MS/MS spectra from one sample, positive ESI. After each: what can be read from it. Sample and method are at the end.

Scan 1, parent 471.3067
102.092:100[C5H12NO+] 471.306:34[C24H43N2O7+ precursor] 123.117:15 103.095:6 81.070:5[C6H9+] 84.081:5[C5H10N+] 128.107:4[C7H14NO+] 184.169:4
Interpretation: Ion formula probably C24H43N2O7+. (p = 0.80). Retention time: 3.8 min.

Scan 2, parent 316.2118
102.092:100[C5H12NO+] 316.212:72[C16H30NO5+ precursor] 123.117:33 149.061:11 81.071:6 216.126:6 99.045:5[C5H7O2+] 95.087:5[C7H11+] 84.082:4[C5H10N+] 150.064:4 232.930:4 115.040:4 123.081:4 103.096:4 163.044:3 113.061:3 128.109:3
Interpretation: Ion C16H30NO5+, likely [M+H]+ of C16H29NO5; structure open. A better scan would help confirm this. (p = 0.71). Retention time: 3.9 min.

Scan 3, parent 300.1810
123.117:100 168.138:56[C10H18NO+] 81.071:20[C6H9+] 124.120:12 86.061:9 169.144:8 102.056:8 99.046:7 138.130:7 95.087:6 256.158:5 112.077:4 193.141:4
Interpretation: Ion formula probably C15H26NO5+. The call may need more than this one scan. (p = 0.63). Retention time: 3.9 min.

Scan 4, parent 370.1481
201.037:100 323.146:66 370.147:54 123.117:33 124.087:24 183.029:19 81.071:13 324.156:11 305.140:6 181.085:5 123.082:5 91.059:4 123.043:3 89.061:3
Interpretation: Fragments with one fitting formula: 124.087 C6H10N3+. Retention time: 3.9 min.

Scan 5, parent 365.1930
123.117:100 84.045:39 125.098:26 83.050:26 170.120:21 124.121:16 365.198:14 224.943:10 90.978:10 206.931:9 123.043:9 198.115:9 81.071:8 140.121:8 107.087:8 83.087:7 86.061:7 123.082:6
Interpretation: Ion formula C18H30NaO6+; adduct and structure open. A better scan would help confirm this. Retention time: 3.9 min.

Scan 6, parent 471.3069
102.092:100[C5H12NO+] 471.306:44[C24H43N2O7+ precursor] 123.117:19 103.096:7 84.081:6[C5H10N+] 81.071:6 184.173:5 138.093:4 128.109:3 124.121:3
Interpretation: Ion formula probably C24H43N2O7+. (p = 0.80). Retention time: 3.9 min.

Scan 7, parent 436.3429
149.023:100[C8H5O3+] 167.036:15 338.239:6 150.028:5 97.066:5[C6H9O+] 123.081:5[C8H11O+] 123.118:5 163.115:3
Interpretation: Ion C26H46NO4+, likely [M+NH4]+ of C26H42O4; structure open. Class: Benzene and substituted derivatives. (p = 0.83). Retention time: 4.0 min.
Structure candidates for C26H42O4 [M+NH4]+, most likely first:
  Dinonyl phthalate, CCCCCCCCCOC(=O)c1ccccc1C(=O)OCCCCCCCCC, p=10%
  dinonan-2-yl benzene-1,3-dicarboxylate, CCCCCCCC(C)OC(=O)c1cccc(C(=O)OC(C)CCCCCCC)c1, p=3%
  Di(2,6-dimethyl-4-heptyl) phthalate, CC(C)CC(CC(C)C)OC(=O)c1ccccc1C(=O)OC(CC(C)C)CC(C)C, p=3%
  none of these, p=84%

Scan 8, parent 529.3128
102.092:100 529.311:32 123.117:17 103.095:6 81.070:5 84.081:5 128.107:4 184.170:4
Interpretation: Ranked ion formulas (unconfirmed): C26H45N2O9+ 0.43. Fragments with one fitting formula: 102.092 C5H12NO+, 84.081 C5H10N+, 81.070 C6H9+. Retention time: 4.0 min.

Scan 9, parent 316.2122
102.092:100[C5H12NO+] 316.212:65[C16H30NO5+ precursor] 123.117:31 149.062:15 150.065:13 103.096:10 216.125:9 115.040:5[C5H7O3+] 109.102:5[C8H13+] 81.071:5[C6H9+] 235.173:5 84.082:5 232.932:5 133.051:4[C5H9O4+] 232.207:4 250.941:4 128.109:3 205.779:3
Interpretation: Ion formula probably C16H30NO5+. A better scan would help confirm this. (p = 0.78). Retention time: 4.0 min.

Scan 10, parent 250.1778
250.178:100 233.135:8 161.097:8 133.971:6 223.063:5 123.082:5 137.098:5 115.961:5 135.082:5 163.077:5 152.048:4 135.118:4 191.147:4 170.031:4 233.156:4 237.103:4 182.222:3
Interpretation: Ion formula C13H25NNaO2+; adduct and structure open. This ion alone may not settle the call. Retention time: 4.0 min.

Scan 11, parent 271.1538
141.091:100[C8H13O2+] 123.082:18 175.015:15 113.061:11 95.087:10 266.915:10 228.199:9 142.096:8 153.093:8 248.905:7 192.913:7 109.103:6[C8H13+] 210.924:6 85.066:6[C5H9O+] 197.083:6 84.961:6 193.160:4 81.071:3
Interpretation: Ion C14H23O5+, likely [M+H]+ of C14H22O5; structure open. (p = 0.75). Retention time: 4.0 min.
Structure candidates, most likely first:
  CC1CCCC=CC(=O)OC(C)C(O)CCC(=O)O1 as [M+H]+ (in silico), p=9%
  ascr#13, CC(CCCC=CC(=O)O)OC1OC(C)C(O)CC1O as [M+H-H2O]+, p=6%
  none of these, p=85%

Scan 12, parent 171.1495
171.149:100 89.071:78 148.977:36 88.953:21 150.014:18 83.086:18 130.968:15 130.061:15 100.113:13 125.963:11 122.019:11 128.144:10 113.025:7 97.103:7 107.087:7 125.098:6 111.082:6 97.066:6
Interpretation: Ion C9H19N2O+, likely [M+H]+ of C9H18N2O; structure open. Retention time: 4.0 min.

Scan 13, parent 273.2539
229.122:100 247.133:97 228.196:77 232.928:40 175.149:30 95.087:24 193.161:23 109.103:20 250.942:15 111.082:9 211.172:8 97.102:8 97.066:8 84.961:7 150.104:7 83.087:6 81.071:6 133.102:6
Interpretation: Ion formula C15H33N2O2+; adduct and structure open. A better scan would help confirm this. Some main peaks are unassigned, so the spectrum may be mixed. Retention time: 4.0 min.

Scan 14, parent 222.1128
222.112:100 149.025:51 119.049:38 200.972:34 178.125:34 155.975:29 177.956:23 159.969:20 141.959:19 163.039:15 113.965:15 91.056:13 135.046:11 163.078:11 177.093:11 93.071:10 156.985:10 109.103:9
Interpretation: Ion formula C12H16NO3+; adduct and structure open. A better scan would help confirm this. Some main peaks are unassigned, so the spectrum may be mixed. Retention time: 4.1 min.

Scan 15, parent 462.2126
119.086:100[C9H11+] 133.065:41[C9H9O+] 147.065:25[C6H11O4+] 149.060:17[C9H9O2+] 135.081:16[C9H11O+] 120.091:11 165.055:10[C9H9O3+] 129.055:9[C6H9O3+] 111.046:7 83.050:7 107.087:6 311.116:6 147.046:6 85.030:6 99.045:5 106.079:4
Interpretation: Ion formula probably C24H32NO8+. (p = 0.68). Retention time: 4.1 min.

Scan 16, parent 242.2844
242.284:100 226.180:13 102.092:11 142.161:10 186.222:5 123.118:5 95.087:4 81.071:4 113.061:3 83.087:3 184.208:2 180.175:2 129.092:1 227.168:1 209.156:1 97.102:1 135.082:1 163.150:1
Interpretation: Ion formula C16H36N+; adduct and structure open. Retention time: 4.1 min.

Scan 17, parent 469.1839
469.183:100[C24H30NaO8+ precursor] 133.065:21[C9H9O+] 102.092:9 319.121:9 451.173:7[C24H28NaO7+ loss of H2O] 123.118:5 184.172:4 452.187:4 134.070:3 301.106:2[C15H18NaO5+] 100.077:2 320.122:1 151.077:1 371.219:1 423.182:1 89.073:1
Interpretation: Ion formula probably C24H30NaO8+. This ion alone may not settle the call. (p = 0.89). Retention time: 4.1 min.

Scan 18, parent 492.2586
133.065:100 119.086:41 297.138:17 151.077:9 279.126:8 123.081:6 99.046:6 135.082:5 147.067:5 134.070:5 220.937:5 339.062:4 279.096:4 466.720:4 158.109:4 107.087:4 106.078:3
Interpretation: Fragments with one fitting formula: 123.081 C8H11O+, 119.086 C9H11+. Retention time: 4.1 min.

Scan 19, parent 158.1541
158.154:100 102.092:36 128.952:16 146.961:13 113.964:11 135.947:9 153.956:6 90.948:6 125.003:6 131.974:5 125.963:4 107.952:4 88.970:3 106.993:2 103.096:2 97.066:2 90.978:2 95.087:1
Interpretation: Ion formula probably C9H20NO+. Retention time: 4.1 min.

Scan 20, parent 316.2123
102.092:100 316.211:52[C16H30NO5+ precursor] 123.117:34 149.062:21 81.071:13[C6H9+] 216.126:8 99.082:6 150.064:6 113.061:6[C6H9O2+] 99.045:6[C5H7O2+] 95.087:5[C7H11+] 109.102:5[C8H13+] 250.180:5[C15H24NO2+ loss of CH6O3] 232.930:5 105.035:4[C7H5O+] 111.081:4[C7H11O+] 142.957:4 83.050:4[C5H7O+]
Interpretation: Ion formula C16H30NO5+; adduct and structure open. A better scan would help confirm this. (p = 0.96). Retention time: 4.1 min.

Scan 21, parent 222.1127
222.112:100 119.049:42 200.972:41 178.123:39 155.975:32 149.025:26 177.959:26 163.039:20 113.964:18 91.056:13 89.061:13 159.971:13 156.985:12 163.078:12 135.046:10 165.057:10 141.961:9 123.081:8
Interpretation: Ion formula probably C12H16NO3+. Some main peaks are unassigned, so the spectrum may be mixed. Retention time: 4.2 min.

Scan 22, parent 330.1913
138.128:100[C9H16N+] 81.070:48[C6H9+] 270.170:41[C14H24NO4+ loss of C2H4O2] 123.119:23 149.062:21 116.071:20[C5H10NO2+] 82.066:15[C5H8N+] 139.131:12 330.196:11 121.102:11[C9H13+] 96.081:10[C6H10N+] 115.039:9[C5H7O3+] 207.127:8 271.178:7 79.056:7 124.088:6 165.116:6 93.071:6
Interpretation: Ion formula probably C16H28NO6+. This ion alone may not settle the call. (p = 0.69). Retention time: 4.3 min.

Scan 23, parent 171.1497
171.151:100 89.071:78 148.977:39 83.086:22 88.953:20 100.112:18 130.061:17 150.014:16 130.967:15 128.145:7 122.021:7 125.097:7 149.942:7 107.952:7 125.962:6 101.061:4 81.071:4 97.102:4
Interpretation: Fragments with one fitting formula: 100.112 C6H14N+, 89.071 C3H9N2O+, 83.086 C6H11+. Retention time: 4.3 min.

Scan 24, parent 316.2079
102.092:100[C5H12NO+] 316.211:65[C14H31NNaO5+ precursor] 123.117:37 149.062:23 113.061:17 99.046:17 81.071:15[C6H9+] 150.064:9 95.050:8[C6H7O+] 97.066:7 123.081:7[C8H11O+] 99.082:6[C6H11O+] 101.061:6[C5H9O2+] 216.125:6 111.081:6[C7H11O+] 109.103:6 184.135:6 103.096:6
Interpretation: Ion formula probably C14H31NNaO5+. This ion alone may not settle the call. (p = 0.73). Retention time: 4.3 min.

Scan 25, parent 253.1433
253.143:100[C14H21O4+ precursor] 195.138:61[C12H19O2+ loss of C2H2O2] 109.101:19[C8H13+] 87.045:13 105.035:13 95.087:12[C7H11+] 107.087:10 137.098:10 121.103:10 123.118:10 81.071:8[C6H9+] 151.150:8 149.134:8[C11H17+] 125.097:8[C8H13O+] 139.077:8[C8H11O2+] 123.082:7 167.144:7[C11H19O+ loss of C3H2O3] 153.093:4
Interpretation: Ion C14H21O4+, likely [M+H]+ of C14H20O4; structure open. A better scan would help confirm this. (p = 0.73). Retention time: 4.4 min.
Structure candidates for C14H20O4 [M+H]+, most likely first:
  ethyl 7-(3,5-dioxocyclopenten-1-yl)heptanoate, CCOC(=O)CCCCCCC1=CC(=O)CC1=O, p=7%
  CCOC(=O)CCCCCCC1C(=O)C=CC1=O (in silico), p=7%
  none of these, p=86%

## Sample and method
Listed for the study as a whole: Homo sapiens, environmental samples
Instrument: Orbitrap (Q-Exactive)
Preparation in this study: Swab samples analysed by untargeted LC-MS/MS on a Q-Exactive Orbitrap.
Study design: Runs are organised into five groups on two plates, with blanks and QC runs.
Material: swab
